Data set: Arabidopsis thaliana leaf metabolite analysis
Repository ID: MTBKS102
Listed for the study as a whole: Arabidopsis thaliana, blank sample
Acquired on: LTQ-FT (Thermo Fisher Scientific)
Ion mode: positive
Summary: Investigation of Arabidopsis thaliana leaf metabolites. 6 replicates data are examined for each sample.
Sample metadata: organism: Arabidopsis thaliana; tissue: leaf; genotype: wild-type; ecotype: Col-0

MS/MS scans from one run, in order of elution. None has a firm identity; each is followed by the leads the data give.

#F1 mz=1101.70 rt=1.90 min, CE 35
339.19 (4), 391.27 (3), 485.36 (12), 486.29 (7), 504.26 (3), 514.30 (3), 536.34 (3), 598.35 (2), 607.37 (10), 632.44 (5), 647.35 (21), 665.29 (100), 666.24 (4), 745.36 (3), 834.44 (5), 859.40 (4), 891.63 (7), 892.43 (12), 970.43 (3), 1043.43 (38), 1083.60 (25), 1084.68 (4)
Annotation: Tentatively Aureobasidin A, CCC(C)C1NC(=O)C2CCCN2C(=O)C(Cc2ccccc2)N(C)C(=O)C(Cc2ccccc2)NC(=O)C(C(C)C)N(C)C(=O)C(C(C)CC)OC(=O)C(C(C)(C)O)N(C)C(=O)C(CC(C)C)NC(=O)C(C(C)C)N(C)C1=O or a related isomer (C60H92N8O11, [M+H]+). A better scan would help confirm this. Confidence 0.58.
Chance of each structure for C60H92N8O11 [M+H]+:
Aureobasidin A, CCC(C)C1NC(=O)C2CCCN2C(=O)C(Cc2ccccc2)N(C)C(=O)C(Cc2ccccc2)NC(=O)C(C(C)C)N(C)C(=O)C(C(C)CC)OC(=O)C(C(C)(C)O)N(C)C(=O)C(CC(C)C)NC(=O)C(C(C)C)N(C)C1=O (58%)
not listed (42%)

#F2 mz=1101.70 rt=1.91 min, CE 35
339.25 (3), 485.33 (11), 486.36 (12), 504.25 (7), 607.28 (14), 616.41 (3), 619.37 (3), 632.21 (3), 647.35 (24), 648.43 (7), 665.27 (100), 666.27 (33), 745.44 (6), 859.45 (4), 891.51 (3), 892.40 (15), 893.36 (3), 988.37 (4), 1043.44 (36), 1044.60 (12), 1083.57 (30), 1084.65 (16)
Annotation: Tentatively Aureobasidin A, CCC(C)C1NC(=O)C2CCCN2C(=O)C(Cc2ccccc2)N(C)C(=O)C(Cc2ccccc2)NC(=O)C(C(C)C)N(C)C(=O)C(C(C)CC)OC(=O)C(C(C)(C)O)N(C)C(=O)C(CC(C)C)NC(=O)C(C(C)C)N(C)C1=O or a related isomer (C60H92N8O11, [M+H]+). Confidence 0.62.
Chance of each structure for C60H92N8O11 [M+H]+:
Aureobasidin A, CCC(C)C1NC(=O)C2CCCN2C(=O)C(Cc2ccccc2)N(C)C(=O)C(Cc2ccccc2)NC(=O)C(C(C)C)N(C)C(=O)C(C(C)CC)OC(=O)C(C(C)(C)O)N(C)C(=O)C(CC(C)C)NC(=O)C(C(C)C)N(C)C1=O (62%)
not listed (38%)

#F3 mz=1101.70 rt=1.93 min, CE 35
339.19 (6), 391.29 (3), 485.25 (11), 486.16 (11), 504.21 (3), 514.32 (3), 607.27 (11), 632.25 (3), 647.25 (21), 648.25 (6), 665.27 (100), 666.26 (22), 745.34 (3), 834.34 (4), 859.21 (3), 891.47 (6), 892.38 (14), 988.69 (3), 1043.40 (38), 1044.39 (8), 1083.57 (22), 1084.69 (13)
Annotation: Tentatively Aureobasidin A, CCC(C)C1NC(=O)C2CCCN2C(=O)C(Cc2ccccc2)N(C)C(=O)C(Cc2ccccc2)NC(=O)C(C(C)C)N(C)C(=O)C(C(C)CC)OC(=O)C(C(C)(C)O)N(C)C(=O)C(CC(C)C)NC(=O)C(C(C)C)N(C)C1=O or a related isomer (C60H92N8O11, [M+H]+). A better scan would help confirm this. Confidence 0.58.
Chance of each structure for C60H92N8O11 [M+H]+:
Aureobasidin A, CCC(C)C1NC(=O)C2CCCN2C(=O)C(Cc2ccccc2)N(C)C(=O)C(Cc2ccccc2)NC(=O)C(C(C)C)N(C)C(=O)C(C(C)CC)OC(=O)C(C(C)(C)O)N(C)C(=O)C(CC(C)C)NC(=O)C(C(C)C)N(C)C1=O (58%)
not listed (42%)

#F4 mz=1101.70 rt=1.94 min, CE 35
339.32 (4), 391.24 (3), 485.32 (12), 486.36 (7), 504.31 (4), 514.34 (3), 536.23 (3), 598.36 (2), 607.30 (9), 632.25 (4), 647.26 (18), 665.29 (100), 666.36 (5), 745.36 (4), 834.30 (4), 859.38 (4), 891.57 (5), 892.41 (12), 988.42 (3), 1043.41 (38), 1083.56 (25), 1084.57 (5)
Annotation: Tentatively Aureobasidin A, CCC(C)C1NC(=O)C2CCCN2C(=O)C(Cc2ccccc2)N(C)C(=O)C(Cc2ccccc2)NC(=O)C(C(C)C)N(C)C(=O)C(C(C)CC)OC(=O)C(C(C)(C)O)N(C)C(=O)C(CC(C)C)NC(=O)C(C(C)C)N(C)C1=O or a related isomer (C60H92N8O11, [M+H]+). Confidence 0.56.
Chance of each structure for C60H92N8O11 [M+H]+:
Aureobasidin A, CCC(C)C1NC(=O)C2CCCN2C(=O)C(Cc2ccccc2)N(C)C(=O)C(Cc2ccccc2)NC(=O)C(C(C)C)N(C)C(=O)C(C(C)CC)OC(=O)C(C(C)(C)O)N(C)C(=O)C(CC(C)C)NC(=O)C(C(C)C)N(C)C1=O (56%)
not listed (44%)

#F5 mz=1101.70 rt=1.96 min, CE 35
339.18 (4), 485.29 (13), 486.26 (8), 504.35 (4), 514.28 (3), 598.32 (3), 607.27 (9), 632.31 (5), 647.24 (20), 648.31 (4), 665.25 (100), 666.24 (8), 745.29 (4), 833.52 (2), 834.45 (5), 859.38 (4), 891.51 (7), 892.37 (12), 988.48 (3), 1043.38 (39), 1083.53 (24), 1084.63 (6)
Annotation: Tentatively Aureobasidin A, CCC(C)C1NC(=O)C2CCCN2C(=O)C(Cc2ccccc2)N(C)C(=O)C(Cc2ccccc2)NC(=O)C(C(C)C)N(C)C(=O)C(C(C)CC)OC(=O)C(C(C)(C)O)N(C)C(=O)C(CC(C)C)NC(=O)C(C(C)C)N(C)C1=O or a related isomer (C60H92N8O11, [M+H]+). A better scan would help confirm this. Confidence 0.52.
Chance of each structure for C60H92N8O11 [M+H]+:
Aureobasidin A, CCC(C)C1NC(=O)C2CCCN2C(=O)C(Cc2ccccc2)N(C)C(=O)C(Cc2ccccc2)NC(=O)C(C(C)C)N(C)C(=O)C(C(C)CC)OC(=O)C(C(C)(C)O)N(C)C(=O)C(CC(C)C)NC(=O)C(C(C)C)N(C)C1=O (52%)
CCC(C)C1OC(=O)C(C(C)(C)O)N(C)C(=O)C(CC(C)C)NC(=O)C(C(C)C)N(C)C(=O)C(CC(C)C)NC(=O)C2CCCN2C(=O)C(Cc2ccccc2)N(C)C(=O)C(Cc2ccccc2)NC(=O)C(C(C)C)N(C)C1=O (3%)
not listed (45%)

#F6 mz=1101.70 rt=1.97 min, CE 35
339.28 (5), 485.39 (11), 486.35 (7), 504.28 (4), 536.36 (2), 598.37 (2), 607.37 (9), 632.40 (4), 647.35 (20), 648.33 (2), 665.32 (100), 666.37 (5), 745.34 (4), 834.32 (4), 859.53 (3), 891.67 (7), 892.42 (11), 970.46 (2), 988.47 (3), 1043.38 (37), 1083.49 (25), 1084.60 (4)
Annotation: Tentatively Aureobasidin A, CCC(C)C1NC(=O)C2CCCN2C(=O)C(Cc2ccccc2)N(C)C(=O)C(Cc2ccccc2)NC(=O)C(C(C)C)N(C)C(=O)C(C(C)CC)OC(=O)C(C(C)(C)O)N(C)C(=O)C(CC(C)C)NC(=O)C(C(C)C)N(C)C1=O or a related isomer (C60H92N8O11, [M+H]+). A better scan would help confirm this. Confidence 0.52.
Chance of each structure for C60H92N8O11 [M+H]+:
Aureobasidin A, CCC(C)C1NC(=O)C2CCCN2C(=O)C(Cc2ccccc2)N(C)C(=O)C(Cc2ccccc2)NC(=O)C(C(C)C)N(C)C(=O)C(C(C)CC)OC(=O)C(C(C)(C)O)N(C)C(=O)C(CC(C)C)NC(=O)C(C(C)C)N(C)C1=O (52%)
CCC(C)C1OC(=O)C(C(C)(C)O)N(C)C(=O)C(CC(C)C)NC(=O)C(C(C)C)N(C)C(=O)C(CC(C)C)NC(=O)C2CCCN2C(=O)C(Cc2ccccc2)N(C)C(=O)C(Cc2ccccc2)NC(=O)C(C(C)C)N(C)C1=O (3%)
not listed (45%)

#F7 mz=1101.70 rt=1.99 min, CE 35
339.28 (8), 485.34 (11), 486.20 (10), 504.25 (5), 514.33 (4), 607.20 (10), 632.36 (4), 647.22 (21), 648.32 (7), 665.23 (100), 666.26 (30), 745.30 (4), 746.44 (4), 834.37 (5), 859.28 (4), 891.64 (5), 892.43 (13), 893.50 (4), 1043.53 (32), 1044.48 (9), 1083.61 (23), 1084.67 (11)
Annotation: Tentatively Aureobasidin A, CCC(C)C1NC(=O)C2CCCN2C(=O)C(Cc2ccccc2)N(C)C(=O)C(Cc2ccccc2)NC(=O)C(C(C)C)N(C)C(=O)C(C(C)CC)OC(=O)C(C(C)(C)O)N(C)C(=O)C(CC(C)C)NC(=O)C(C(C)C)N(C)C1=O or a related isomer (C60H92N8O11, [M+H]+). A better scan would help confirm this. Confidence 0.58.
Chance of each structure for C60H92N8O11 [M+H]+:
Aureobasidin A, CCC(C)C1NC(=O)C2CCCN2C(=O)C(Cc2ccccc2)N(C)C(=O)C(Cc2ccccc2)NC(=O)C(C(C)C)N(C)C(=O)C(C(C)CC)OC(=O)C(C(C)(C)O)N(C)C(=O)C(CC(C)C)NC(=O)C(C(C)C)N(C)C1=O (58%)
not listed (42%)

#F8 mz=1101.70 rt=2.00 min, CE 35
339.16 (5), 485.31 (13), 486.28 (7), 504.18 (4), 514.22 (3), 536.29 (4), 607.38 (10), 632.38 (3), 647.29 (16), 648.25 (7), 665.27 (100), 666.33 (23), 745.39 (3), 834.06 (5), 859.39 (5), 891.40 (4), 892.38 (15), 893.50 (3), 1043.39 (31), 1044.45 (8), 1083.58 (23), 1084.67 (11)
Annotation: Tentatively Aureobasidin A, CCC(C)C1NC(=O)C2CCCN2C(=O)C(Cc2ccccc2)N(C)C(=O)C(Cc2ccccc2)NC(=O)C(C(C)C)N(C)C(=O)C(C(C)CC)OC(=O)C(C(C)(C)O)N(C)C(=O)C(CC(C)C)NC(=O)C(C(C)C)N(C)C1=O or a related isomer (C60H92N8O11, [M+H]+). A better scan would help confirm this. Confidence 0.52.
Chance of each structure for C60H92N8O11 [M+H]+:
Aureobasidin A, CCC(C)C1NC(=O)C2CCCN2C(=O)C(Cc2ccccc2)N(C)C(=O)C(Cc2ccccc2)NC(=O)C(C(C)C)N(C)C(=O)C(C(C)CC)OC(=O)C(C(C)(C)O)N(C)C(=O)C(CC(C)C)NC(=O)C(C(C)C)N(C)C1=O (52%)
CCC(C)C1OC(=O)C(C(C)(C)O)N(C)C(=O)C(CC(C)C)NC(=O)C(C(C)C)N(C)C(=O)C(CC(C)C)NC(=O)C2CCCN2C(=O)C(Cc2ccccc2)N(C)C(=O)C(Cc2ccccc2)NC(=O)C(C(C)C)N(C)C1=O (3%)
not listed (45%)
